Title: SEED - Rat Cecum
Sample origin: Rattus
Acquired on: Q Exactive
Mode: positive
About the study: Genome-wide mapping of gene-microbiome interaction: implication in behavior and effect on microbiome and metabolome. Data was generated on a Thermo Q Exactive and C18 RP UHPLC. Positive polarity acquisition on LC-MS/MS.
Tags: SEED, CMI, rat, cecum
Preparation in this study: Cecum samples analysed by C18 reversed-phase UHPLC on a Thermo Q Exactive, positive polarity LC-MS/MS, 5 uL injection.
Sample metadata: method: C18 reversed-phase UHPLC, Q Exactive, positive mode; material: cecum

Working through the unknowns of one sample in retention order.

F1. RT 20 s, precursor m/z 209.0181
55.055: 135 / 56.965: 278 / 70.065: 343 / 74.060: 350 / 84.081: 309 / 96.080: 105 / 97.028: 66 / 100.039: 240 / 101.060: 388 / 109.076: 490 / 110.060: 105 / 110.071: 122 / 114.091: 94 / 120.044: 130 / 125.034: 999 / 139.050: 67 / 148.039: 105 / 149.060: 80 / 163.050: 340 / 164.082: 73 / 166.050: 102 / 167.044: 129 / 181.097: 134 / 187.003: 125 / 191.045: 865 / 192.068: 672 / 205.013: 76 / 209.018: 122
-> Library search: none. Formula: undetermined. Small ions: 125.034 C5H5N2O2+, 100.039 C4H6NO2+.

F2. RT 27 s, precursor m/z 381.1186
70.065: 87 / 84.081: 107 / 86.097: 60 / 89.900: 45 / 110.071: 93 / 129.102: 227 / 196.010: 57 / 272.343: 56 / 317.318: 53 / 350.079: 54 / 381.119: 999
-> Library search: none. Tentative formulas, best first: C19H17N4O5+ (59% of fragment height). Small ions: 129.102 C6H13N2O+, 110.071 C5H8N3+, 86.097 C5H12N+, 84.081 C5H10N+, 70.065 C4H8N+. Often a marker: 110.071 (histidine immonium), 86.097 (leucine or isoleucine immonium), 84.081 (lysine or pipecolate immonium); isomers are possible.

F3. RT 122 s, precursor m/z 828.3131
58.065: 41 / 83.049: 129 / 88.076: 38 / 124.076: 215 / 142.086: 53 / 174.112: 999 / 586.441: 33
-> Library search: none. Formula: undetermined. Small ions: 174.112 C8H16NO3+, 124.076 C7H10NO+, 83.049 C5H7O+.

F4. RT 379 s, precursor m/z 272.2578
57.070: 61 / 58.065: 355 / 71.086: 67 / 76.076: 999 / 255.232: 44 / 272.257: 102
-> [M+H]+ of C16H33NO2; a weak lead is N-(2-hydroxypropyl)tridecanamide, CCCCCCCCCCCCC(=O)NCC(C)O or something close to it.
Fragment ions: 57.070 C4H9+; 58.065 C3H8N+; 71.086 C5H11+; 76.076 C3H10NO+; 255.232 C16H31O2+; 272.257 C16H34NO2+ (precursor)
Possible structures for C16H33NO2 [M+H]+ (probability): N-(2-hydroxypropyl)tridecanamide, CCCCCCCCCCCCC(=O)NCC(C)O, p=52%; N-(3-hydroxypropyl)tridecanamide, CCCCCCCCCCCCC(=O)NCCCO, p=6%; not listed, p=42%

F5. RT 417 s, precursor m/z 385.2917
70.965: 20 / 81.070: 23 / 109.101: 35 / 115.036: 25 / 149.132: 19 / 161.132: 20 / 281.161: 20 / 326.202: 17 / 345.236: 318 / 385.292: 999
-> Tentative composition C20H42NaO5+. Another ion of the same compound would help confirm this.
